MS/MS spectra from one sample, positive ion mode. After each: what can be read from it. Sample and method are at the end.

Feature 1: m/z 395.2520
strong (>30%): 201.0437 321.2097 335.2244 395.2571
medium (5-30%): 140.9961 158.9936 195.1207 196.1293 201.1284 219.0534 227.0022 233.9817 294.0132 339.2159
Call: Tentative composition C21H40KO4+. This ion alone may not settle the call. Some main peaks are unassigned, so the spectrum may be mixed. It comes off at 3.0 min.

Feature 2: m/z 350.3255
strong (>30%): 151.0974 [C6H15O4+ (C13H29N lost)] 333.3009 [C19H41O4+ (NH3 lost)]
medium (5-30%): 89.0625 133.0844 350.3264 [C19H44NO4+ precursor]
weak (<5%): 57.0726 59.0645 71.0881 85.1001 99.1157 100.1091 198.9261 271.2663 333.1830
Call: Tentatively 2-[2-(2-tridecoxyethoxy)ethoxy]ethanol, CCCCCCCCCCCCCOCCOCCOCCO or a related isomer (C19H40O4, [M+NH4]+). Confidence 0.51. It comes off at 2.4 min.
Ranked candidates for C19H40O4 [M+NH4]+: 2-[2-(2-tridecoxyethoxy)ethoxy]ethanol, CCCCCCCCCCCCCOCCOCCOCCO (0.35); 2-[2-[2-(11-methyldodecoxy)ethoxy]ethoxy]ethanol, CC(C)CCCCCCCCCCOCCOCCOCCO (0.05); not listed (0.60)

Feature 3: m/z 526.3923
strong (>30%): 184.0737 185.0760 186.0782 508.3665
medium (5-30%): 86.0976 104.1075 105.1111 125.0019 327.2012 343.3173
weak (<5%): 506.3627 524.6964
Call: Low-mass fragments fit 104.1075 C5H14NO+, 86.0976 C5H12N+. No formula scored well. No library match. It comes off at 2.5 min.

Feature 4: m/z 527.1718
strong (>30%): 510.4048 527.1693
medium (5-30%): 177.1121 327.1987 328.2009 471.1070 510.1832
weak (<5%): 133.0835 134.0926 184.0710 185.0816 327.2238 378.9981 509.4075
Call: Tentative composition C23H38KO7P2+. This ion alone may not settle the call. It comes off at 2.2 min.

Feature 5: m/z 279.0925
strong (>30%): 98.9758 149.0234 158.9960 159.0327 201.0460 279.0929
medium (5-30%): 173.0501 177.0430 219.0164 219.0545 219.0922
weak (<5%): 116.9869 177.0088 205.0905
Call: Composition C18H16OP+; not identified further. Some main peaks are unassigned, so the spectrum may be mixed. It comes off at 2.2 min.

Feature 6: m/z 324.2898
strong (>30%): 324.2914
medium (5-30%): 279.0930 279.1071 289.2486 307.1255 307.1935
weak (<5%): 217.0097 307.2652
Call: Tentative composition C20H38NO2+. It comes off at 2.3 min.

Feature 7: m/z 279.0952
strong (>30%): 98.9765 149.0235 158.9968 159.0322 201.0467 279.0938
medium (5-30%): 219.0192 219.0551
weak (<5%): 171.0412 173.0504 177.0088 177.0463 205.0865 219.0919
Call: Composition C18H16OP+; not identified further. Some main peaks are unassigned, so the spectrum may be mixed. It comes off at 2.9 min.

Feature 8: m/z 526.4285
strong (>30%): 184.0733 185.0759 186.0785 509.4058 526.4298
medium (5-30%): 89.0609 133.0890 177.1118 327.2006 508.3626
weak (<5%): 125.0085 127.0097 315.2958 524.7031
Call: Precursor loses NH3 to 509.4058. Low-mass fragments fit 89.0609 C4H9O2+. No formula scored well. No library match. It comes off at 2.3 min.

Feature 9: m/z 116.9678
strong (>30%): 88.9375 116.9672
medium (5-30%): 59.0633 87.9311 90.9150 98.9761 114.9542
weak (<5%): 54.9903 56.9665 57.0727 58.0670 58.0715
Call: Reads as inorganic or metal-containing ion. Confidence 0.80. It comes off at 3.0 min.

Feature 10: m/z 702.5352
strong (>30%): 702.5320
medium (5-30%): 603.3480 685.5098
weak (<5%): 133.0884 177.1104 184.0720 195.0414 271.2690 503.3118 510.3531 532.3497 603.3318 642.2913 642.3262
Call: Tentative composition C35H76NO12+. This spectrum alone may not be enough to confirm it. It comes off at 2.0 min.

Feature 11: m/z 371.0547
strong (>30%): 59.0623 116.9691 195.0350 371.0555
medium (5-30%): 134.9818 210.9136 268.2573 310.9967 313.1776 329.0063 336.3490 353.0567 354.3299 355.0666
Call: Reads as metal adduct ion. A better scan would help confirm this. Confidence 0.62. It comes off at 2.3 min.

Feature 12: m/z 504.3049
strong (>30%): 461.2610 [C21H43NaO7P+ (C2H5N lost)] 504.3044 [C23H48NNaO7P+ precursor]
medium (5-30%): 195.0020 [C3H9NaO6P+] 321.0330 322.0439 341.3027 377.0921 378.0833 378.1092 443.2531 [C21H41NaO6P+ (C2H7NO lost)] 443.2709 469.3438
weak (<5%): 341.3223 487.3727
Call: Tentatively the lipid LPE 18:0 (C23H48NO7P, [M+Na]+). A better scan would help confirm this. Confidence 0.65. It comes off at 2.6 min.

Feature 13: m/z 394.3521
strong (>30%): 377.3251 [C21H45O5+ (NH3 lost)]
medium (5-30%): 89.0604 133.0862 195.1227 [C8H19O5+ (C13H29N lost)] 232.9807 293.0042 377.2578 394.3502 [C21H48NO5+ precursor]
weak (<5%): 57.0715 85.1034 149.0222 177.1109 251.0462 295.1913
Call: Tentative composition C21H48NO5+. A better scan would help confirm this. Confidence 0.68. It comes off at 2.4 min.
Ranked candidates for C21H44O5 [M+NH4]+: 2-[2-[2-(2-tridecoxyethoxy)ethoxy]ethoxy]ethanol, CCCCCCCCCCCCCOCCOCCOCCOCCO (0.13); not listed (0.87)

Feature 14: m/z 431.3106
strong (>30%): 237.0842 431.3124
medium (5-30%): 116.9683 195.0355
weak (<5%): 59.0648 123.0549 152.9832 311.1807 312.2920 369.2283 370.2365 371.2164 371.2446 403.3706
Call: Tentative composition C25H44NaO4+. This ion alone may not settle the call. It comes off at 2.1 min.

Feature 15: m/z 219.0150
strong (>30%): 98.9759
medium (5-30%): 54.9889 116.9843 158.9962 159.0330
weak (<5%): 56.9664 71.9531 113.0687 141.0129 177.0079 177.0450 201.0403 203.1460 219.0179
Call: Reads as metal adduct ion. Confidence 0.66. It comes off at 3.0 min.

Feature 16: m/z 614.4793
strong (>30%): 614.4832 [C31H68NO10+ precursor]
medium (5-30%): 532.3375 597.4553 [C31H65O10+ (NH3 lost)]
weak (<5%): 89.0604 [C4H9O2+] 133.0863 [C6H13O3+] 177.1120 [C8H17O4+] 271.2654 [C17H35O2+] 315.2914 [C19H39O3+] 415.2541 [C18H39O10+ (C13H29N lost)] 451.2270 473.2644 543.4888 561.4883 579.4930
Call: Likely formula C31H64O10 ([M+NH4]+, ion C31H68NO10+). Confidence 0.82. It comes off at 2.1 min.
Ranked candidates for C31H64O10 [M+NH4]+: CCCCCCCCCCCCCOCCOCCOCCOCCOCCOCCOCCOCCOCCO (0.17); CC(C)CCCCCCCCCCOCCOCCOCCOCCOCCOCCOCCOCCOCCO (0.07); CCCCCCCCCCCC(C)OCCOCCOCCOCCOCCOCCOCCOCCOCCO (in silico) (0.06); not listed (0.70)

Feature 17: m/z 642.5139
strong (>30%): 642.5127 [C33H72NO10+ precursor]
medium (5-30%): 625.4877 [C33H69O10+ (NH3 lost)]
weak (<5%): 89.0591 [C4H9O2+] 133.0849 [C6H13O3+] 177.1155 [C11H15NO+•] 265.1643 [C12H25O6+] 299.3246 343.3074 361.2324 362.2310 415.2486 501.2891 522.3795 580.1644
Call: Tentative composition C33H72NO10+. This spectrum alone may not be enough to confirm it. Confidence 0.58. It comes off at 3.0 min.
Ranked candidates for C33H68O10 [M+NH4]+: CCCCCCCCCCCCCCCOCCOCCOCCOCCOCCOCCOCCOCCOCCO (0.25); not listed (0.75)

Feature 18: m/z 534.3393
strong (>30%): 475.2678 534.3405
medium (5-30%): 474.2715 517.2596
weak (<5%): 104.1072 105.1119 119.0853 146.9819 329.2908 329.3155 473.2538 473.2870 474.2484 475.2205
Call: Precursor loses C3H9N to 475.2678. Low-mass fragments fit 119.0853 C9H11+, 104.1072 C5H14NO+. No formula scored well. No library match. It comes off at 2.0 min.

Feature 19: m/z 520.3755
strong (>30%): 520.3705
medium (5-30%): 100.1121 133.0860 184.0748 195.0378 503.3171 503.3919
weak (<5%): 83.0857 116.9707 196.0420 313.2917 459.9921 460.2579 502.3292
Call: Low-mass fragments fit 100.1121 C6H14N+, 83.0857 C6H11+. No formula scored well. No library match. It comes off at 3.4 min.

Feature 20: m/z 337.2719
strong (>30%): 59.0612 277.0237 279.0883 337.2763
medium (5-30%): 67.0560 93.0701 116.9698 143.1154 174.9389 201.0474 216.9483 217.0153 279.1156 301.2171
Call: Low-mass fragments fit 93.0701 C7H9+, 59.0612 C2H7N2+. No formula scored well. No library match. It comes off at 2.4 min.

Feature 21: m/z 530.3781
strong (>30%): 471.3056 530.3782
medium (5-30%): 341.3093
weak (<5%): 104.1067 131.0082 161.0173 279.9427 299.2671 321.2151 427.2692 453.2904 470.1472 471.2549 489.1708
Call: Precursor loses C3H9N to 471.3056. Low-mass fragments fit 104.1067 C5H14NO+. No formula scored well. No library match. It comes off at 2.6 min.

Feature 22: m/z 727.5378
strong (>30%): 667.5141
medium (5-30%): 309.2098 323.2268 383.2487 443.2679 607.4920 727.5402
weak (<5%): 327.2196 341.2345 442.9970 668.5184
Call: Ranked ion formulas (unconfirmed): C40H76N2O7P+, score 0.13. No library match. It comes off at 3.3 min.

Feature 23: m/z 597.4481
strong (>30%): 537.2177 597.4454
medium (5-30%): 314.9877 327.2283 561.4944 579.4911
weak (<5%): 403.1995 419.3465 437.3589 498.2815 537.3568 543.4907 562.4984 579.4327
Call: Tentative composition C36H62NaO5+. This ion alone may not settle the call. It comes off at 2.6 min.

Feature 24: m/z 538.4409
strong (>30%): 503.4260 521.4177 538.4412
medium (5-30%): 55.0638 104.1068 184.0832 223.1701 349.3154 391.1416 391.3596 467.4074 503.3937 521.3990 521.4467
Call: Precursor loses NH3 to 521.4177. Low-mass fragments fit 104.1068 C5H14NO+. No formula scored well. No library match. It comes off at 3.1 min.

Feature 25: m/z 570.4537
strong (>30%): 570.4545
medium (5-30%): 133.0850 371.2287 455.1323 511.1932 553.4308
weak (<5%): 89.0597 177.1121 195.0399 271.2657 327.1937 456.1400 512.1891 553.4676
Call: Precursor loses NH3 to 553.4308. Low-mass fragments fit 89.0597 C4H9O2+. No formula scored well. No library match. It comes off at 2.2 min.

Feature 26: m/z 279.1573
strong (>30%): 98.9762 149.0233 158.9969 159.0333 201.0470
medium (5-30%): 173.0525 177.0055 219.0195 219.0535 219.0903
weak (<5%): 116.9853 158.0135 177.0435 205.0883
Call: Reads as calcium adduct ion (CaC10H27N2O4+). Confidence 0.73. It comes off at 3.5 min.

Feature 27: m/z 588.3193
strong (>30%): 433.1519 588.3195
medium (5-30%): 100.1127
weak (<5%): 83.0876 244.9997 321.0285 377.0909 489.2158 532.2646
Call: Ranked ion formulas (unconfirmed): C29H50NO9S+, score 0.80. Under C29H50NO9S+: main product ions: 489.2158 C23H37O9S+, 433.1519 C19H29O9S+, 377.0909 C15H21O9S+, 100.1127 C6H14N+. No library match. It comes off at 2.2 min.

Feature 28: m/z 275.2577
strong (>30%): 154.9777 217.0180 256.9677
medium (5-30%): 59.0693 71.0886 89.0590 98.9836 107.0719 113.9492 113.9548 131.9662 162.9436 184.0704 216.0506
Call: Tentative composition C16H35O3+. This spectrum alone may not be enough to confirm it. Some main peaks are unassigned, so the spectrum may be mixed. It comes off at 2.1 min.

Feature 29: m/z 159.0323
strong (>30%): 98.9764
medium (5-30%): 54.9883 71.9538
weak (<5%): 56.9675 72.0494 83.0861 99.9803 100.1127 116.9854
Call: Reads as inorganic or metal-containing ion. Confidence 0.80. It comes off at 2.1 min.

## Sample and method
Organism: Homo sapiens
Material: blood plasma
Time: baseline before first ECT
Treatment: electroconvulsive therapy
Method: QTOF positive mode
Clinical group: treatment-resistant depression
Data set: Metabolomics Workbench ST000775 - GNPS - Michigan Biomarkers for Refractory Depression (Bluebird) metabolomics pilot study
Tags: Metabolomics Workbench, ST000775, MS analysis
